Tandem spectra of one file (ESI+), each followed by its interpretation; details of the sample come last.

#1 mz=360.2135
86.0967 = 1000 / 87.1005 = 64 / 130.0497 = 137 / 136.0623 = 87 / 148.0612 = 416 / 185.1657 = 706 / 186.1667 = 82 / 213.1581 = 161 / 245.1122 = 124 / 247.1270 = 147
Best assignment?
[M+H]+ of C16H29N3O6; a weak lead is Ile-Val-Glu, CCC(C)C(N)C(=O)NC(C(=O)NC(CCC(=O)O)C(=O)O)C(C)C or something close to it. Likely class: Polypeptides. RT 176 s.
Peaks:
  245.1122 C10H17N2O5+ loss of C6H13NO
  185.1657 C10H21N2O+ loss of C6H9NO5
  148.0612 C5H10NO4+
  130.0497 C5H8NO3+
  86.0967 C5H12N+
Chance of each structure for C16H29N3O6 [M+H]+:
  Leu-Val-Glu, CC(C)CC(N)C(=O)NC(C(=O)NC(CCC(=O)O)C(=O)O)C(C)C, p=0.18
  Ile-Val-Glu, CCC(C)C(N)C(=O)NC(C(=O)NC(CCC(=O)O)C(=O)O)C(C)C, p=0.09
  Val-Leu-Glu, CC(C)CC(NC(=O)C(N)C(C)C)C(=O)NC(CCC(=O)O)C(=O)O, p=0.04
  something else, p=0.69

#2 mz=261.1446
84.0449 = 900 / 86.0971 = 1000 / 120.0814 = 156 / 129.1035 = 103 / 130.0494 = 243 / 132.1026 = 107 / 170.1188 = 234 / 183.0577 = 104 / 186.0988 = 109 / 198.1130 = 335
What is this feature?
[M+H]+ of C11H20N2O5; a weak lead is gamma-Glutamylleucine, CC(C)CC(NC(=O)CCC(N)C(=O)O)C(=O)O or something close to it. Likely class: Carboxylic acids and derivatives. RT 183 s.
Peaks:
  198.1130 C10H16NO3+ loss of CH5NO2
  132.1026 C6H14NO2+ loss of C5H7NO3
  130.0494 C5H8NO3+ loss of C6H13NO2
  120.0814 C8H10N+ loss of C3H11NO5
  86.0971 C5H12N+ loss of C6H9NO5
  84.0449 C4H6NO+ loss of C7H15NO4
Chance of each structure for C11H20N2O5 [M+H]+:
  gamma-Glutamylleucine, CC(C)CC(NC(=O)CCC(N)C(=O)O)C(=O)O, p=0.55
  gamma-Glu-Ile, CCC(C)C(NC(=O)CCC(N)C(=O)O)C(=O)O, p=0.15
  2-[[(4S)-4-amino-4-carboxybutanoyl]amino]hexanoic acid, CCCCC(NC(=O)CCC(N)C(=O)O)C(=O)O, p=0.08
  something else, p=0.22

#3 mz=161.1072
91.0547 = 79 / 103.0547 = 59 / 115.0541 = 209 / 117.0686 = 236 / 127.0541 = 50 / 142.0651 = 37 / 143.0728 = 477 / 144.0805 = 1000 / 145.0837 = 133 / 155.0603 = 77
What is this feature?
Likely Tryptamine, NCCc1c[nH]c2ccccc12 (C10H12N2, [M+H]+). Likely class: Indoles and derivatives. RT 196 s.
Peaks:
  144.0805 C10H10N+ loss of NH3
  143.0728 C10H9N+•
  115.0541 C9H7+ loss of CH6N2
  103.0547 C8H7+ loss of C2H6N2
  91.0547 C7H7+ loss of C3H6N2
Chance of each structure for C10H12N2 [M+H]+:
  Tryptamine, NCCc1c[nH]c2ccccc12, p=0.83
  something else, p=0.17

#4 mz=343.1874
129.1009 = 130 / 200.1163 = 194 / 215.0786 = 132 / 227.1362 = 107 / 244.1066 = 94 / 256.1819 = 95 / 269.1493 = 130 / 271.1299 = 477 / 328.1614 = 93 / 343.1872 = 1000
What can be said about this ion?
Ion formula probably C17H23N6O2+. This spectrum alone may not be enough to confirm it. RT 199 s.
Peaks:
  343.1872 C17H23N6O2+ (precursor)
  271.1299 C13H15N6O+ loss of C4H8O
  244.1066 C11H12N6O+•
Chance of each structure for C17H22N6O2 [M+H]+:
  NC(N)=NCCCC1NC(=O)C(Cc2c[nH]c3ccccc23)NC1=O, p=0.22
  something else, p=0.78

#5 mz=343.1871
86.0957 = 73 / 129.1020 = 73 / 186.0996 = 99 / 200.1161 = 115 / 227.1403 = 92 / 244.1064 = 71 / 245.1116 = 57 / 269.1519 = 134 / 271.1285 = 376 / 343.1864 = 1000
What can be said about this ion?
By mass alone: 129.1020 C6H13N2O+. RT 200 s.

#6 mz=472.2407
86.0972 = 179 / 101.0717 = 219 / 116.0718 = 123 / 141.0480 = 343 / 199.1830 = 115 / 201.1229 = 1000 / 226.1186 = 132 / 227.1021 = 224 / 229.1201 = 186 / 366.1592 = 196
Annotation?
No confident match or formula. RT 201 s.

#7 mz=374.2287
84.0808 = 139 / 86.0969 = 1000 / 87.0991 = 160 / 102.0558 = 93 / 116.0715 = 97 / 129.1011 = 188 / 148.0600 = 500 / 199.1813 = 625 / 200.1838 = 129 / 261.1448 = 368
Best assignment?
[M+H]+ of C17H31N3O6; a weak lead is Ile-Ile-Glu, CCC(C)C(N)C(=O)NC(C(=O)NC(CCC(=O)O)C(=O)O)C(C)CC or something close to it. RT 202 s.
Peaks:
  261.1448 C11H21N2O5+ loss of C6H11NO
  199.1813 C11H23N2O+ loss of C6H9NO5
  148.0600 C5H10NO4+
  116.0715 C5H10NO2+
  102.0558 C4H8NO2+
  86.0969 C5H12N+
  84.0808 C5H10N+
Chance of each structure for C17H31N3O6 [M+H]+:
  Ile-Ile-Glu, CCC(C)C(N)C(=O)NC(C(=O)NC(CCC(=O)O)C(=O)O)C(C)CC, p=0.16
  Leu-Leu-Glu, CC(C)CC(N)C(=O)NC(CC(C)C)C(=O)NC(CCC(=O)O)C(=O)O, p=0.10
  Ile-Leu-Glu, CCC(C)C(N)C(=O)NC(CC(C)C)C(=O)NC(CCC(=O)O)C(=O)O, p=0.07
  Leu-Ile-Glu, CCC(C)C(NC(=O)C(N)CC(C)C)C(=O)NC(CCC(=O)O)C(=O)O, p=0.05
  something else, p=0.62

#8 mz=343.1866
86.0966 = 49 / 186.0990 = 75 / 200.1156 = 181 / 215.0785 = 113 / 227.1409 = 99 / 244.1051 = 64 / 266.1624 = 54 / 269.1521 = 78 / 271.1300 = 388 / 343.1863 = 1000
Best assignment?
By mass alone: 86.0966 C5H12N+. RT 204 s.

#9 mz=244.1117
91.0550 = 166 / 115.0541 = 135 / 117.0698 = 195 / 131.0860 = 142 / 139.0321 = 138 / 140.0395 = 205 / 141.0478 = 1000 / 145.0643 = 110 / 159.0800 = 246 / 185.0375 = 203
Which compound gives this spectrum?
Likely S-methyl-ergothioneine, CSc1ncc(CC(C(=O)[O-])[N+](C)(C)C)[nH]1 (C10H17N3O2S, [M+H]+). RT 212 s.
Peaks:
  185.0375 C7H9N2O2S+ loss of C3H9N
  159.0800 C9H9N3+•
  141.0478 C6H9N2S+ loss of C4H9NO2
  140.0395 C6H8N2S+•
  139.0321 C6H7N2S+ loss of C4H11NO2
  117.0698 C9H9+ loss of CH9N3O2S
  115.0541 C9H7+ loss of CH11N3O2S
  91.0550 C7H7+ loss of C3H11N3O2S

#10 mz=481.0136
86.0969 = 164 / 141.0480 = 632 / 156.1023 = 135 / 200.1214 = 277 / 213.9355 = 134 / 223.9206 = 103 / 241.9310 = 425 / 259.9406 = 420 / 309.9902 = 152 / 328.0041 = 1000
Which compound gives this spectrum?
By mass alone: 156.1023 C8H14NO2+, 86.0969 C5H12N+. RT 213 s.

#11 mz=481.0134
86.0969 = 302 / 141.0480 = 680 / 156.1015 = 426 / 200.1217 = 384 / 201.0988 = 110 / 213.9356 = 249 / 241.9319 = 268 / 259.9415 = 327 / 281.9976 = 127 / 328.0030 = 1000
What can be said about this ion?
By mass alone: 156.1015 C8H14NO2+, 86.0969 C5H12N+. RT 214 s.

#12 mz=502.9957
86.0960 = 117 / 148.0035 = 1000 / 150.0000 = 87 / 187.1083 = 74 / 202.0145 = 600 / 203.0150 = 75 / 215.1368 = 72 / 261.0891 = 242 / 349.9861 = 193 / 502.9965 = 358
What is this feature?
By mass alone: 86.0960 C5H12N+. RT 218 s.

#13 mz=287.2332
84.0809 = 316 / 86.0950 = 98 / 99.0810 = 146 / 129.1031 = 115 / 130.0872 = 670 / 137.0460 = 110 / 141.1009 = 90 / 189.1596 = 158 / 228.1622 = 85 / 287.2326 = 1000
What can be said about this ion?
By mass alone: 99.0810 C6H11O+, 84.0809 C5H10N+. RT 219 s.

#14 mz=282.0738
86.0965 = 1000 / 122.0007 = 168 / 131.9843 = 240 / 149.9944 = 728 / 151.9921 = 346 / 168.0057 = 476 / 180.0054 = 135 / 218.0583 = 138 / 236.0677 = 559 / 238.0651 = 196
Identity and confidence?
Ion formula probably C9H17NO7P+. RT 234 s.
Peaks:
  236.0677 C8H15NO5P+ loss of CH2O2
  218.0583 C8H13NO4P+ loss of CH2O2 + H2O
  180.0054 C4H7NO5P+ loss of C5H10O2
  168.0057 C3H7NO5P+ loss of C6H10O2
  149.9944 C3H5NO4P+ loss of C6H12O3
  131.9843 C3H3NO3P+ loss of C6H14O4
  122.0007 C2H5NO3P+ loss of C7H12O4
  86.0965 C5H12N+ loss of C4H5O7P
Chance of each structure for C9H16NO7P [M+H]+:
  CC(C)CC(NC(=O)C(=O)CP(=O)(O)O)C(=O)O (in silico), p=0.18
  something else, p=0.82

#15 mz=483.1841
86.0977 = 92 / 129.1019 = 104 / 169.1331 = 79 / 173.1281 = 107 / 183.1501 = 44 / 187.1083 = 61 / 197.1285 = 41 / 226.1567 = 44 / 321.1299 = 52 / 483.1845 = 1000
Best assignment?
Precursor loses C6H10O5 to 321.1299. By mass alone: 173.1281 C8H17N2O2+, 129.1019 C6H13N2O+. RT 236 s.

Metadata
Organism or sample type: Gracilaria
Acquired on: maXis
Preparation in this study: 50% methanol/water extracts of dried seaweed; LC-MS/MS on a Bruker maXis qTOF.
Study design: Untargeted LC-MS/MS profiling of extracts from different seaweed species collected in Hawaii. The design compares species; there are no interventions.
Material: seaweed thallus
Extract: 50% methanol/water
Project: Macroalgae samples from Kona, HI
Keywords: seaweed, macroalgae
MassIVE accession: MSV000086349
